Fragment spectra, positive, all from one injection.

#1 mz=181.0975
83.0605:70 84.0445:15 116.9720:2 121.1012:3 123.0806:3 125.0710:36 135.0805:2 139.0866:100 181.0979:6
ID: Best ion formula, uncertain: C9H13N2O2+. Estimated probability 0.76. Observed at 7.5 min.
Peaks:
- 181.0979 = precursor
- 139.0866 = C7H11N2O+
- 125.0710 = C6H9N2O+
- 84.0445 = C4H6NO+
- 83.0605 = C4H7N2+

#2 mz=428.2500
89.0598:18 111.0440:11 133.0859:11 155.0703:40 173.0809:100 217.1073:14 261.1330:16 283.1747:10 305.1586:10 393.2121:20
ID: Tentatively O=C(O)CCCCC(=O)OCCOCCOCCOCCOCCOCCO or a related isomer (C18H34O10, [M+NH4]+). Estimated probability 0.52. Observed at 7.3 min.
Peaks:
- 393.2121 = C18H33O9+
- 283.1747 = C12H27O7+
- 217.1073 = C10H17O5+
- 173.0809 = C8H13O4+
- 155.0703 = C8H11O3+
- 133.0859 = C6H13O3+
- 111.0440 = C6H7O2+
- 89.0598 = C4H9O2+
Ranked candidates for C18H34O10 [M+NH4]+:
- O=C(O)CCCCC(=O)OCCOCCOCCOCCOCCOCCO: 38%
- something else: 62%

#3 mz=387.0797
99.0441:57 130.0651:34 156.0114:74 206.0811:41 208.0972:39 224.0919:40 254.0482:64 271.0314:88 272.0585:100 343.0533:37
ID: Fragments with one fitting formula: 130.0651 C9H8N+. Often a marker: 130.0651 (indole methylene); isomers are possible. Formula candidates: C16H14F3N2O6+ 0.29; C14H19N4O5S2+ 0.18. Observed at 7.2 min.

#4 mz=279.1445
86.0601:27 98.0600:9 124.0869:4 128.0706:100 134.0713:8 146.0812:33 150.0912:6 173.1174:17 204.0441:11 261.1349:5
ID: Best ion formula, uncertain: C13H19N4O3+. Class: Carboxylic acids and derivatives. Estimated probability 0.57. Observed at 7.3 min.
Peaks:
- 261.1349 = C13H17N4O2+
- 173.1174 = C9H17O3+
- 150.0912 = C9H12NO+
- 146.0812 = C6H12NO3+
- 134.0713 = C7H8N3+
- 128.0706 = C6H10NO2+
- 98.0600 = C5H8NO+
- 86.0601 = C4H8NO+

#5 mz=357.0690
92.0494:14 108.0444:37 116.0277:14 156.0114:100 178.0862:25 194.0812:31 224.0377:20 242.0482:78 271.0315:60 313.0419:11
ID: Likely formula C13H16N4O4S2 ([M+H]+, ion C13H17N4O4S2+). Estimated probability 0.80. Observed at 7.6 min.
Peaks:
- 313.0419 = C11H13N4O3S2+
- 271.0315 = C9H11N4O2S2+
- 242.0482 = C10H12NO4S+
- 224.0377 = C10H10NO3S+
- 194.0812 = C10H12NO3+
- 178.0862 = C10H12NO2+
- 156.0114 = C6H6NO2S+
- 116.0277 = C3H6N3S+
- 108.0444 = C6H6NO+
- 92.0494 = C6H6N+
Ranked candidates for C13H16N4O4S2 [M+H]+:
- CCOC(=O)Nc1ccc(S(=O)(=O)Nc2nnc(CC)s2)cc1: 13%
- CC(=O)Nc1ccc(S(=O)(=O)Nc2nnc(C(C)(C)O)s2)cc1 (in silico): 5%
- CCOc1ccc(NC(C)=O)cc1S(=O)(=O)Nc1nnc(C)s1: 4%
- something else: 78%

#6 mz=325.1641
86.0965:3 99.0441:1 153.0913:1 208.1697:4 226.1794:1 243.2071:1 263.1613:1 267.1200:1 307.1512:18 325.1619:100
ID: Fragments with one fitting formula: 86.0965 C5H12N+. Often a marker: 86.0965 (leucine or isoleucine immonium); isomers are possible. Observed at 7.4 min.

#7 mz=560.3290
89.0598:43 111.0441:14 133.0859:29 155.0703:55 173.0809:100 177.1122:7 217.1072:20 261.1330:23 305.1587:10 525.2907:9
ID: Tentatively O=C(O)CCCCC(=O)OCCOCCOCCOCCOCCOCCOCCOCCOCCO or a related isomer (C24H46O13, [M+NH4]+). Estimated probability 0.51. Observed at 7.5 min.
Peaks:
- 525.2907 = C24H45O12+
- 305.1587 = C14H25O7+
- 261.1330 = C12H21O6+
- 217.1072 = C10H17O5+
- 177.1122 = C8H17O4+
- 173.0809 = C8H13O4+
- 155.0703 = C8H11O3+
- 133.0859 = C6H13O3+
- 111.0441 = C6H7O2+
- 89.0598 = C4H9O2+
Ranked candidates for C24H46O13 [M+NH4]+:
- O=C(O)CCCCC(=O)OCCOCCOCCOCCOCCOCCOCCOCCOCCO: 41%
- something else: 59%

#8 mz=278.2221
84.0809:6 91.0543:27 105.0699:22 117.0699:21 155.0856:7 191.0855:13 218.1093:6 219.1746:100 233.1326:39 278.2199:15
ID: Fragments with one fitting formula: 117.0699 C9H9+, 105.0699 C8H9+, 91.0543 C7H7+, 84.0809 C5H10N+. Often a marker: 91.0543 (benzyl or tropylium); isomers are possible. Observed at 8.0 min.

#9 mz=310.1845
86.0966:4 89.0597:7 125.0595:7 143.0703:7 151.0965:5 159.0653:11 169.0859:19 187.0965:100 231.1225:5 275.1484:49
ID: Best ion formula, uncertain: C13H28NO7+. Much of the strong signal is not assigned to this ion. Observed at 7.3 min.

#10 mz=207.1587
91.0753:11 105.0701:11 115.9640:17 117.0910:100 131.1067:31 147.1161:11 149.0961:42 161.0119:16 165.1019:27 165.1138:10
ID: Likely formula C10H22O4 ([M+H]+, ion C10H23O4+). Class: Organooxygen compounds. Estimated probability 0.90. Observed at 7.3 min.
Peaks:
- 131.1067 = C7H15O2+
- 117.0910 = C6H13O2+
- 105.0701 = C8H9+
- 91.0753 = C4H11O2+

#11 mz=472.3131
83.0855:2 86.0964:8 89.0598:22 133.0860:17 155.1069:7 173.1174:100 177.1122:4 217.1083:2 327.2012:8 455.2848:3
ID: Best ion formula, uncertain: C21H46NO10+. Estimated probability 0.51. Observed at 7.6 min.
Peaks:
- 327.2012 = C14H31O8+
- 173.1174 = C9H17O3+
- 155.1069 = C9H15O2+
- 133.0860 = C6H13O3+
- 89.0598 = C4H9O2+
- 86.0964 = C5H12N+

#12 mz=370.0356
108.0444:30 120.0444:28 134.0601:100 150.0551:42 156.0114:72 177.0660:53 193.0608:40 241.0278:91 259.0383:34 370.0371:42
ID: Unassigned. Observed at 7.9 min.

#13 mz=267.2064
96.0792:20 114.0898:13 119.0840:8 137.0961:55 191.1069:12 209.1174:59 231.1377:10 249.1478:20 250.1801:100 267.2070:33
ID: Composition C15H27N2O2+; not identified further. This scan alone may not settle the call. Estimated probability 0.97. Observed at 7.8 min.
Peaks:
- 267.2070 = precursor
- 250.1801 = C15H24NO2+
- 137.0961 = C9H13O+

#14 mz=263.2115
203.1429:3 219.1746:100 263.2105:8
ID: Best ion formula, uncertain: C16H27N2O+. Class: Benzene and substituted derivatives. Estimated probability 0.89. Observed at 7.8 min.
Peaks:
- 263.2105 = precursor
- 219.1746 = C15H23O+

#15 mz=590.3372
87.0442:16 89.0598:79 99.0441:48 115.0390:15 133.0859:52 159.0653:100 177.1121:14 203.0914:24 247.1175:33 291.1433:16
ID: Fragments with one fitting formula: 115.0390 C5H7O3+, 89.0598 C4H9O2+, 87.0442 C4H7O2+. Often a marker: 89.0598 (polyethylene glycol unit); isomers are possible. Observed at 7.3 min.

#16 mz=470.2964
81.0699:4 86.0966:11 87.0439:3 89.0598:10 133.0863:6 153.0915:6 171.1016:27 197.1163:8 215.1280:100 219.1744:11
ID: Formula candidates: C21H44NO10+ 0.55. If C21H44NO10+: assigned ions: 219.1744 C15H23O+, 215.1280 C11H19O4+, 197.1163 C11H17O3+, 171.1016 C9H15O3+, 153.0915 C9H13O2+, 133.0863 C6H13O3+, 89.0598 C4H9O2+. Observed at 7.7 min.

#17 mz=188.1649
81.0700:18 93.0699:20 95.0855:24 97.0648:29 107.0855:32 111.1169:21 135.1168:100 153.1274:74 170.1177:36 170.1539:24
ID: Likely formula C10H21NO2 ([M+H]+, ion C10H22NO2+). Estimated probability 0.78. Observed at 7.8 min.
Peaks:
- 170.1539 = C10H20NO+
- 153.1274 = C10H17O+
- 135.1168 = C10H15+
- 111.1169 = C8H15+
- 107.0855 = C8H11+
- 97.0648 = C6H9O+
- 95.0855 = C7H11+
- 93.0699 = C7H9+
- 81.0700 = C6H9+

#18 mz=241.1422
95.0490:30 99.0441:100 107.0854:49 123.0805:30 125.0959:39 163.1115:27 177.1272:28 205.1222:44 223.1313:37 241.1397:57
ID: Precursor loses H2O to 223.1313, 2 H2O to 205.1222, CH2O2 + H2O to 177.1272. Fragments with one fitting formula: 107.0854 C8H11+. Observed at 7.4 min.

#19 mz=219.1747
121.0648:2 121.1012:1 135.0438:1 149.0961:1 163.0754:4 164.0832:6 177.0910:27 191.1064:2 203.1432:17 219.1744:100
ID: Composition C15H23O+; not identified further. Observed at 7.9 min.

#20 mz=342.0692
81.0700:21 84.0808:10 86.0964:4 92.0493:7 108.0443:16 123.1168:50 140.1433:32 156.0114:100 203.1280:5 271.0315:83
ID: Fragments with one fitting formula: 140.1433 C9H18N+, 123.1168 C9H15+, 92.0493 C6H6N+, 84.0808 C5H10N+, 81.0700 C6H9+. Formula candidates: C11H20NO7S2+ 0.10. Observed at 7.4 min.

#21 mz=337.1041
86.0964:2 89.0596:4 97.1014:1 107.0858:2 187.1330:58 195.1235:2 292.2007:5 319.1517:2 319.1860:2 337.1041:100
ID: Fragments with one fitting formula: 89.0596 C4H9O2+. Formula candidates: C13H22O8P+ 0.24. Observed at 7.9 min.

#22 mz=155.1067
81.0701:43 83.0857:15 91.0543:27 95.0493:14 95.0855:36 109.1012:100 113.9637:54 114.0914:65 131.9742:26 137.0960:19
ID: Likely formula C9H14O2 ([M+H]+, ion C9H15O2+). Estimated probability 0.88. Observed at 7.3 min.
Peaks:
- 137.0960 = C9H13O+
- 109.1012 = C8H13+
- 95.0855 = C7H11+
- 95.0493 = C6H7O+
- 91.0543 = C7H7+
- 83.0857 = C6H11+
- 81.0701 = C6H9+
Ranked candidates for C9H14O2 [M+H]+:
- 3-ethyl-2-ethylidenepentanedial, CC=C(C=O)C(CC)CC=O: 6%
- 5,5-dimethyl-3-methylideneoxepan-2-one, C=C1CC(C)(C)CCOC1=O: 3%
- 3-methylidene-4-propan-2-yloxan-2-one, C=C1C(=O)OCCC1C(C)C: 3%
- something else: 88%

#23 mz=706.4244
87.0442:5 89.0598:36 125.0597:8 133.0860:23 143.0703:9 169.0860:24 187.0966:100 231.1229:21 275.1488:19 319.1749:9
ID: Likely formula C31H60O16 ([M+NH4]+, ion C31H64NO16+). Estimated probability 0.89. Observed at 7.9 min.
Peaks:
- 319.1749 = C15H27O7+
- 275.1488 = C13H23O6+
- 231.1229 = C11H19O5+
- 187.0966 = C9H15O4+
- 169.0860 = C9H13O3+
- 143.0703 = C7H11O3+
- 133.0860 = C6H13O3+
- 125.0597 = C7H9O2+
- 89.0598 = C4H9O2+
- 87.0442 = C4H7O2+
Ranked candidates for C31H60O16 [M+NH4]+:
- O=C(O)CCCCCC(=O)OCCOCCOCCOCCOCCOCCOCCOCCOCCOCCOCCOCCO (in silico): 12%
- O=C(CCCCCC(=O)OCCOCCOCCOCCOCCOCCO)OCCOCCOCCOCCOCCOCCO (in silico): 4%
- something else: 84%

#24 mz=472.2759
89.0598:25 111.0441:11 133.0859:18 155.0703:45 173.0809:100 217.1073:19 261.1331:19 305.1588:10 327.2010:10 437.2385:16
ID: Tentatively O=C(O)CCCCC(=O)OCCOCCOCCOCCOCCOCCOCCO or a related isomer (C20H38O11, [M+NH4]+). Estimated probability 0.51. Observed at 7.4 min.
Peaks:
- 437.2385 = C20H37O10+
- 327.2010 = C14H31O8+
- 217.1073 = C10H17O5+
- 173.0809 = C8H13O4+
- 155.0703 = C8H11O3+
- 133.0859 = C6H13O3+
- 111.0441 = C6H7O2+
- 89.0598 = C4H9O2+
Ranked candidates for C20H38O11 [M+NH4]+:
- O=C(O)CCCCC(=O)OCCOCCOCCOCCOCCOCCOCCO: 42%
- something else: 58%

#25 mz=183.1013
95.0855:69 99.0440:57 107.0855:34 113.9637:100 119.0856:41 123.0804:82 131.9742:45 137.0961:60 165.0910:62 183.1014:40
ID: Composition C10H15O3+; not identified further. Estimated probability 0.99. Observed at 7.3 min.
Peaks:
- 183.1014 = precursor
- 165.0910 = C10H13O2+
- 137.0961 = C9H13O+
- 123.0804 = C8H11O+
- 119.0856 = C9H11+
- 107.0855 = C8H11+
- 99.0440 = C5H7O2+
- 95.0855 = C7H11+

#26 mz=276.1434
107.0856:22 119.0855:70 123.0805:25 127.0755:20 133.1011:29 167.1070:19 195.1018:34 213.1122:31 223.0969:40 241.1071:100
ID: Best ion formula, uncertain: C12H22NO6+. Estimated probability 0.72. Observed at 7.5 min.
Peaks:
- 241.1071 = C12H17O5+
- 223.0969 = C12H15O4+
- 213.1122 = C11H17O4+
- 195.1018 = C11H15O3+
- 167.1070 = C10H15O2+
- 133.1011 = C10H13+
- 127.0755 = C7H11O2+
- 123.0805 = C8H11O+
- 119.0855 = C9H11+
- 107.0856 = C8H11+

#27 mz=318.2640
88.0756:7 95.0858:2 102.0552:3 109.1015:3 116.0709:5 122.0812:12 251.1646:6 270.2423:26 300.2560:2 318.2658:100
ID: Best ion formula, uncertain: C17H36NO4+. Estimated probability 0.83. Observed at 7.7 min.
Peaks:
- 318.2658 = precursor
- 270.2423 = C16H32NO2+
- 122.0812 = C4H12NO3+
- 116.0709 = C5H10NO2+
- 109.1015 = C8H13+
- 102.0552 = C4H8NO2+
- 95.0858 = C7H11+
- 88.0756 = C4H10NO+

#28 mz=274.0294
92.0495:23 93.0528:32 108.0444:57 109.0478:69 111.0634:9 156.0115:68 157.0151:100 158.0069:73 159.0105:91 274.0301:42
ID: Fragments with one fitting formula: 92.0495 C6H6N+. Formula candidates: C12H8N3O3S+ 0.10. Observed at 7.6 min.

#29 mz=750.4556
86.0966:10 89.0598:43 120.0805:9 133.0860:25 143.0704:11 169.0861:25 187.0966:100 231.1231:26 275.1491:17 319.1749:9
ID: Fragments with one fitting formula: 143.0704 C7H11O3+, 120.0805 C8H10N+, 89.0598 C4H9O2+, 86.0966 C5H12N+. Often a marker: 89.0598 (polyethylene glycol unit); isomers are possible. Formula candidates: C37H69NO12P+ 0.42; C44H64NO9+ 0.17. Observed at 7.9 min.

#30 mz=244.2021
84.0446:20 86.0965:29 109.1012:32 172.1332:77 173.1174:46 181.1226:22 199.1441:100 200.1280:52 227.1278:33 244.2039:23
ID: Precursor loses C2H7N to 199.1441. Fragments with one fitting formula: 109.1012 C8H13+, 86.0965 C5H12N+, 84.0446 C4H6NO+. Often a marker: 86.0965 (leucine or isoleucine immonium), 84.0446 (glutamate or glutamine fragment); isomers are possible. Observed at 7.5 min.

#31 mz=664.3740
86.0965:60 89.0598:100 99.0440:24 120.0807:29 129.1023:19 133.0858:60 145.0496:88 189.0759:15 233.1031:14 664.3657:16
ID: Fragments with one fitting formula: 120.0807 C8H10N+, 89.0598 C4H9O2+, 86.0965 C5H12N+. Often a marker: 120.0807 (phenylalanine immonium), 89.0598 (polyethylene glycol unit), 86.0965 (leucine or isoleucine immonium); isomers are possible. Observed at 7.3 min.

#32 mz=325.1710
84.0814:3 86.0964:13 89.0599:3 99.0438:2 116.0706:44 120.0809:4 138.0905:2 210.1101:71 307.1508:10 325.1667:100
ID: Fragments with one fitting formula: 120.0809 C8H10N+, 116.0706 C5H10NO2+, 86.0964 C5H12N+. Often a marker: 86.0964 (leucine or isoleucine immonium); isomers are possible. Observed at 7.2 min.

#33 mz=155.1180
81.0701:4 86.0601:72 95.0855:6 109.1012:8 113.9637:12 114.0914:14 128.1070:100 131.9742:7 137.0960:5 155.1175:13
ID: Likely formula C8H14N2O ([M+H]+, ion C8H15N2O+). Estimated probability 0.89. Observed at 7.1 min.
Peaks:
- 155.1175 = precursor
- 128.1070 = C7H14NO+
- 114.0914 = C6H12NO+
- 95.0855 = C7H11+
- 86.0601 = C4H8NO+
Ranked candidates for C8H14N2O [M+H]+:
- 4-propan-2-ylmorpholine-3-carbonitrile, CC(C)N1CCOCC1C#N: 14%
- 2-methyl-2-morpholin-4-ylpropanenitrile, CC(C)(C#N)N1CCOCC1: 3%
- something else: 83%

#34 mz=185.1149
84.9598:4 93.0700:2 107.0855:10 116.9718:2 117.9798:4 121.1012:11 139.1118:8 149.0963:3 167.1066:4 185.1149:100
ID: Reads as inorganic or metal-containing ion. This scan alone may not settle the call. Estimated probability 0.78. Observed at 7.7 min.
